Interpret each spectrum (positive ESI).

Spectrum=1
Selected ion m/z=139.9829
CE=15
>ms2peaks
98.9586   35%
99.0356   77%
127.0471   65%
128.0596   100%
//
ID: Reads as inorganic or metal-containing ion. This scan alone may not settle the call. Confidence 0.78. Eluted at 12.3 min.

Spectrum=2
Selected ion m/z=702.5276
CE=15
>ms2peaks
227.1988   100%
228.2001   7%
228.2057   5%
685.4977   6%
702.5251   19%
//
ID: Candidate ion formulas, none certain: C42H72NO7+, score 0.52; C35H77NO10P+, score 0.37. Assuming C42H72NO7+: fragments: 685.4977 C42H69O7+, 227.1988 C14H27O2+. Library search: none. Eluted at 12.3 min.

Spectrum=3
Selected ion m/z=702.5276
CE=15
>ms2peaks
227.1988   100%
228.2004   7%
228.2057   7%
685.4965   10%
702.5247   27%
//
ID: Precursor loses NH3 to 685.4965. Candidate ion formulas, none certain: C35H77NO10P+, score 0.24. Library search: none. Eluted at 12.3 min.

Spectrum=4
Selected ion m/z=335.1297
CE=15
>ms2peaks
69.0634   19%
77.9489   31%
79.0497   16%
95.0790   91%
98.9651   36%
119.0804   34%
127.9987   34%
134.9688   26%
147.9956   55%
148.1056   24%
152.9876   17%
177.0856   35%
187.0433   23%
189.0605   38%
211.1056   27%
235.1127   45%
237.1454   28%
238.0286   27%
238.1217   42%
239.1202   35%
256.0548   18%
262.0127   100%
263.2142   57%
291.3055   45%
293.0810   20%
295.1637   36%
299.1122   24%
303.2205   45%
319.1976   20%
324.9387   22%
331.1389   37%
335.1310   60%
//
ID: Precursor loses C3H6 to 293.0810. No confident formula. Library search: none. Eluted at 12.4 min.

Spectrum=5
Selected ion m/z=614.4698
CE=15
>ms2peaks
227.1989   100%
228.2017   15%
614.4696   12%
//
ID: Candidate ion formulas, none certain: C38H65NO3P+, score 0.09. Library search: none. Eluted at 12.4 min.

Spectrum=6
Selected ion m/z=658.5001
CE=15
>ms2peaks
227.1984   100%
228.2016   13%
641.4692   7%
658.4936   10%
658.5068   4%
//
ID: Candidate ion formulas, none certain: C33H73NO9P+, score 0.35. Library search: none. Eluted at 12.4 min.

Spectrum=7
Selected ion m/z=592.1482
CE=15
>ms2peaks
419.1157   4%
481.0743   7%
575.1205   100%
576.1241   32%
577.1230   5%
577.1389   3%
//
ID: Precursor loses NH3 to 575.1205. No confident formula. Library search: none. Eluted at 12.4 min.

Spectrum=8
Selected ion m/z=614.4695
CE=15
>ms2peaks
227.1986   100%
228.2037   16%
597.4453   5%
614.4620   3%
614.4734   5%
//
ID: Candidate ion formulas, none certain: C33H64N3O7+, score 0.43; C40H60N3O2+, score 0.09. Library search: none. Eluted at 12.4 min.

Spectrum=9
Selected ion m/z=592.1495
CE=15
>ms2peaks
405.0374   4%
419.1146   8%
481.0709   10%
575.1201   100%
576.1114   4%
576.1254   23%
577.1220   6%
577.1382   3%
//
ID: Precursor loses NH3 to 575.1201. Candidate ion formulas, none certain: C23H30NO17+, score 0.60. Top candidate: [M+NH4]+ of C23H26O17. Assuming C23H30NO17+: fragment formulas: 575.1201 C23H27O17+, 419.1146 C17H23O12+. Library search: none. Eluted at 12.4 min.

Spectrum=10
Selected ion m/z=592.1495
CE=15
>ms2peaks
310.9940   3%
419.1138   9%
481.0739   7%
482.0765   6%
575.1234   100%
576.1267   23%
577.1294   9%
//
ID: Precursor loses NH3 to 575.1234. Candidate ion formulas, none certain: C36H22N3O6+, score 0.11. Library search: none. Eluted at 12.4 min.

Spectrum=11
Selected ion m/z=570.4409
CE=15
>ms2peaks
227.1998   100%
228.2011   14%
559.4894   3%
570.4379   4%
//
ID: Candidate ion formulas, none certain: C36H61NO2P+, score 0.08. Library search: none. Eluted at 12.5 min.

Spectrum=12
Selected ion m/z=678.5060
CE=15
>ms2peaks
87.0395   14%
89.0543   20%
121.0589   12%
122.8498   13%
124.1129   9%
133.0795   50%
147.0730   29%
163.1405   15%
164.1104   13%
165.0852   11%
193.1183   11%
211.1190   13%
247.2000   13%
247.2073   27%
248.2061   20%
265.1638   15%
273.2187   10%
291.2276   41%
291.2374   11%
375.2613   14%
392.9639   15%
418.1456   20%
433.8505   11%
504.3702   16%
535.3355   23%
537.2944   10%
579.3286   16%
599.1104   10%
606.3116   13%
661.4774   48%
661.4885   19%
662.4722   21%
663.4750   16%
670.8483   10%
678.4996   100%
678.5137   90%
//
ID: Precursor loses NH3 to 661.4774. No confident formula. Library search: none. Eluted at 12.5 min.

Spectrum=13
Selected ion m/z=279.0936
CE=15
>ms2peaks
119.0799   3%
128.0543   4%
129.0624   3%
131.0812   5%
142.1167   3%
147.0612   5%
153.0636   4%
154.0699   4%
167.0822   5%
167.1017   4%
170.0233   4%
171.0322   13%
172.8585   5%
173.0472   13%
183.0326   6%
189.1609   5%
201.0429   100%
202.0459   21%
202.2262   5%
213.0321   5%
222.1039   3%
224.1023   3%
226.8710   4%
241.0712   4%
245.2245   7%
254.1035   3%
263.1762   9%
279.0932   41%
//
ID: Tentatively Triphenylphosphine oxide, O=P(c1ccccc1)(c1ccccc1)c1ccccc1 (C18H15OP, [M+H]+). Much of the strong signal is not assigned to this ion. Eluted at 12.5 min.

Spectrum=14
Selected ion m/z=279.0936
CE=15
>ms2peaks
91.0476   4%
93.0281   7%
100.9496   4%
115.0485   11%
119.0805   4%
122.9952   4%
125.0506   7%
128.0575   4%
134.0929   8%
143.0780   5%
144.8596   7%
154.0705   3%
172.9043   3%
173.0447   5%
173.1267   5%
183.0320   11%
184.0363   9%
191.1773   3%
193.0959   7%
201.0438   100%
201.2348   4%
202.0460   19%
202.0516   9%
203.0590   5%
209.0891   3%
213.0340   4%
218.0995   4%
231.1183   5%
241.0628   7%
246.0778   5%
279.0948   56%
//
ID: Tentatively Triphenylphosphine oxide, O=P(c1ccccc1)(c1ccccc1)c1ccccc1 (C18H15OP, [M+H]+). Confidence 0.62. Eluted at 12.6 min.
Peak assignments: 201.0438 C12H10OP+ loss of C6H6; 203.0590 C12H12OP+ loss of C6H4; 279.0948 precursor
Structure candidates for C18H15OP [M+H]+, most likely first: Triphenylphosphine oxide, O=P(c1ccccc1)(c1ccccc1)c1ccccc1 (0.62); other (0.38)

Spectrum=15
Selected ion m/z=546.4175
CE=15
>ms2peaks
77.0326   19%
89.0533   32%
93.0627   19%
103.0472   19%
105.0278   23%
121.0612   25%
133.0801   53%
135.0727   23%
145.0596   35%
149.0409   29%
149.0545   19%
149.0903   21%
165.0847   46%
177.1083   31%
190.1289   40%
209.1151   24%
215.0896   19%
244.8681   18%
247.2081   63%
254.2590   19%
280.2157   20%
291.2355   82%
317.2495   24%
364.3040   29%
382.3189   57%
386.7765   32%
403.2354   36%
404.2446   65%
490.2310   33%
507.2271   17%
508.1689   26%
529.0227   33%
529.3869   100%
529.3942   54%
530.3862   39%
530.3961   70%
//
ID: Precursor loses NH3 to 529.3942, NH3 to 529.3869. No confident formula. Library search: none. Eluted at 12.6 min.

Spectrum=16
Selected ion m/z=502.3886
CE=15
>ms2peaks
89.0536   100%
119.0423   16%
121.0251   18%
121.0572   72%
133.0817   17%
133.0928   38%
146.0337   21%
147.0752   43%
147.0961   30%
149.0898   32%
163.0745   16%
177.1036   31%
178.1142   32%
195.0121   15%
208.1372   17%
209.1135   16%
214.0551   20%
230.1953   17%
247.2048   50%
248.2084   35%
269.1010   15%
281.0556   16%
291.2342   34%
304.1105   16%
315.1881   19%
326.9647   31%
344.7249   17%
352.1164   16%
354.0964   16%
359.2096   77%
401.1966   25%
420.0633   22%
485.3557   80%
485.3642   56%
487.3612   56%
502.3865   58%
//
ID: Precursor loses NH3 to 485.3642. No confident formula. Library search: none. Eluted at 12.6 min.

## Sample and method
Mass spectrometer: Waters SYNAPT G2-S
